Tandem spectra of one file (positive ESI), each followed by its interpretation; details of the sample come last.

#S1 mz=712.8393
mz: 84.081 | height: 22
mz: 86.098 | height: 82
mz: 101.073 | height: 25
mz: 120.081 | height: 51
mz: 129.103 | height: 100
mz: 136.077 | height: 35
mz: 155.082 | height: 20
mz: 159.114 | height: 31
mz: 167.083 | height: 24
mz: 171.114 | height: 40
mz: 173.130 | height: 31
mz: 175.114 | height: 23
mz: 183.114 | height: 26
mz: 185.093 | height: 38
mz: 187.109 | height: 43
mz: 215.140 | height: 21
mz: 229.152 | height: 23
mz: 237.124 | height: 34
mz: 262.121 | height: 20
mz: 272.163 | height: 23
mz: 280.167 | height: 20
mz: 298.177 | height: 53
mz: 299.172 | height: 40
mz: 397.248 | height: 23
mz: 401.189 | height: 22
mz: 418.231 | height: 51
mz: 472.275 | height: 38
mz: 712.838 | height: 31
By mass alone: 86.098 C5H12N+, 84.081 C5H10N+. It comes off at 4.2 min.

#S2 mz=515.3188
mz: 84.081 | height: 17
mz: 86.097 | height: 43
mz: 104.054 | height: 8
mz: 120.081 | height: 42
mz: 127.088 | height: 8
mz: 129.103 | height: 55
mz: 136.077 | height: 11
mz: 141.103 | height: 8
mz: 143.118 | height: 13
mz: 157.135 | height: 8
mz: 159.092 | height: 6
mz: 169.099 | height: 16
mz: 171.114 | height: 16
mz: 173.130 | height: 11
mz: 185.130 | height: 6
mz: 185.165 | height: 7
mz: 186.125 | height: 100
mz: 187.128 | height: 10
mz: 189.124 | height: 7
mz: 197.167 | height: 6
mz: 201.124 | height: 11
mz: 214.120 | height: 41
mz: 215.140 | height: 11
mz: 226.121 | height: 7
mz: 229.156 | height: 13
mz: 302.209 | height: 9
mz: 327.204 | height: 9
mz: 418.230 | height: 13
By mass alone: 159.092 C10H11N2+, 157.135 C8H17N2O+, 127.088 C6H11N2O+, 86.097 C5H12N+, 84.081 C5H10N+. It comes off at 4.1 min.

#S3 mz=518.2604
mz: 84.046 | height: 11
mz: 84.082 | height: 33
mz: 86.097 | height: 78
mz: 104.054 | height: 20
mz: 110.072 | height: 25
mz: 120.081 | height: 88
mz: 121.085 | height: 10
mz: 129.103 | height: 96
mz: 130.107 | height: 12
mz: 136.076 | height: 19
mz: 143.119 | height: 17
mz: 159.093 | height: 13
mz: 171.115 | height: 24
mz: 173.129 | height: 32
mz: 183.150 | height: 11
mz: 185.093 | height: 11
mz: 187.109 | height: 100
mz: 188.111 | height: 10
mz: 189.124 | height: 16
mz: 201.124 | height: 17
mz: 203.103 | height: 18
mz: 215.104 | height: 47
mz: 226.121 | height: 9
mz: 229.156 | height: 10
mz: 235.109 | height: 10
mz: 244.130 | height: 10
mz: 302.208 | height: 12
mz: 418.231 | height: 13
Ion formula probably C24H40NO11+. The call may need more than this one scan. Much of the strong signal is not assigned to this ion. It comes off at 4.1 min.

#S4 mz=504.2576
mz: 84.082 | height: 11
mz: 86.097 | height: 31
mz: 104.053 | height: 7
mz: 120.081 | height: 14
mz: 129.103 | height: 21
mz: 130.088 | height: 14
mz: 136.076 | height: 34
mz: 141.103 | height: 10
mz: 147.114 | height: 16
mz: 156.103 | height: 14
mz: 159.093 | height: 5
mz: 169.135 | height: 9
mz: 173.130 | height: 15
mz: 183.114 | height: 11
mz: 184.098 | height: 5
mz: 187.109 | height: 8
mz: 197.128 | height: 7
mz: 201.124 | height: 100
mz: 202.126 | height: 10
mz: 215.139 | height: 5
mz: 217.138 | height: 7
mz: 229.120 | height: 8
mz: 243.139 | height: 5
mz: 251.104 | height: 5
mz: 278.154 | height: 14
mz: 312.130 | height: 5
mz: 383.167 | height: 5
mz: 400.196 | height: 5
By mass alone: 169.135 C9H17N2O+, 159.093 C10H11N2+, 156.103 C8H14NO2+, 130.088 C6H12NO2+, 86.097 C5H12N+, 84.082 C5H10N+. It comes off at 4.1 min.

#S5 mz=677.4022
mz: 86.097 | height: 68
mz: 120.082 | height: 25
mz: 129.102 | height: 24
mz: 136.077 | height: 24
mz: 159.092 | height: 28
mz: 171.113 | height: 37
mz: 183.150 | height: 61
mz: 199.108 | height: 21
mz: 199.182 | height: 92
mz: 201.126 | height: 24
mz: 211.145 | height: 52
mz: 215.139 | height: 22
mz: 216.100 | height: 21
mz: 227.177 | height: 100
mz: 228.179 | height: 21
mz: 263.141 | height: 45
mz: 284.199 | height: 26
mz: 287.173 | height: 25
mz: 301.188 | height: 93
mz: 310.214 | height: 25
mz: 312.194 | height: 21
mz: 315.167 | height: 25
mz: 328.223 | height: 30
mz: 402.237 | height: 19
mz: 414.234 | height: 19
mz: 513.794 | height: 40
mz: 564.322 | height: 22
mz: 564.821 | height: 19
By mass alone: 159.092 C10H11N2+, 86.097 C5H12N+. It comes off at 4.2 min.

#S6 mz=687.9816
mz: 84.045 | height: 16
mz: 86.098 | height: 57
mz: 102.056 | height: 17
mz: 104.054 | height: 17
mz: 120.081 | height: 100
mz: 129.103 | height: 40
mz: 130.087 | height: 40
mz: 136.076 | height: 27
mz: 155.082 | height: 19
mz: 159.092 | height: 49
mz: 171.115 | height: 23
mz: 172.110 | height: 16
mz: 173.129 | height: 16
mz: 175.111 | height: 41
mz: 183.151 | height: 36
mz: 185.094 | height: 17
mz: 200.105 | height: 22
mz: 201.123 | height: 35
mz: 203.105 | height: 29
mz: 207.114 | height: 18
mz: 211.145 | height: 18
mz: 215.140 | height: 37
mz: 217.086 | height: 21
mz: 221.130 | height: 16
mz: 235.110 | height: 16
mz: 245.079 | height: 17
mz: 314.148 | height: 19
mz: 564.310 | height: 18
By mass alone: 159.092 C10H11N2+, 130.087 C6H12NO2+, 102.056 C4H8NO2+, 86.098 C5H12N+, 84.045 C4H6NO+. It comes off at 4.2 min.

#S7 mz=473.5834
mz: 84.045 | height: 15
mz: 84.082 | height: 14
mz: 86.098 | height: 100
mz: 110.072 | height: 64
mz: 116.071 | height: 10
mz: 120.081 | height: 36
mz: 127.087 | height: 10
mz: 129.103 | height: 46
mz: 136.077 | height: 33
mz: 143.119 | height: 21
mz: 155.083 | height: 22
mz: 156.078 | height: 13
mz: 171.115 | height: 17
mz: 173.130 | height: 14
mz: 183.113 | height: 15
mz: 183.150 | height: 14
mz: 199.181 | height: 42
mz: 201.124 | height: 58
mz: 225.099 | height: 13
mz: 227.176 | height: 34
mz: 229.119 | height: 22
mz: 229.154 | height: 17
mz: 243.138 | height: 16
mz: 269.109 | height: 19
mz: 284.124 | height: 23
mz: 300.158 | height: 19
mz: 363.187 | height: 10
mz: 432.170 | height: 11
By mass alone: 143.119 C7H15N2O+, 116.071 C5H10NO2+, 86.098 C5H12N+, 84.082 C5H10N+, 84.045 C4H6NO+. It comes off at 4.0 min.

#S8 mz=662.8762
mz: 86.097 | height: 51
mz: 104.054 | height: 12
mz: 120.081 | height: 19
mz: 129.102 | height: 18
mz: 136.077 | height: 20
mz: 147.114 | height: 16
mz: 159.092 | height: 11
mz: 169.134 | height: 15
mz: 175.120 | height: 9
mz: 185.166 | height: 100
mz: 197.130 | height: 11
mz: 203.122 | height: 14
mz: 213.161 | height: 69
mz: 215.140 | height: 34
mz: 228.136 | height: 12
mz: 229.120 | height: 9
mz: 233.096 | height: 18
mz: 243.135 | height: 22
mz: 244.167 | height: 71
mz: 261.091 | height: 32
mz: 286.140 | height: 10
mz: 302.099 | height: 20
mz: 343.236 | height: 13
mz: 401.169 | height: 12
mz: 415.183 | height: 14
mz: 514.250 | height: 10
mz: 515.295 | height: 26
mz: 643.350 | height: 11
By mass alone: 159.092 C10H11N2+, 86.097 C5H12N+. It comes off at 4.0 min.

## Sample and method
Species: Kyphosus
Mass spectrometer: maXis
Material: gut digesta
Method: polar C18, ESI positive, DDA, maXis HD
Gut section: pyloric caeca
Extract: 50% MeOH/H2O
Study: Fishgut Samples from Kona June 2019
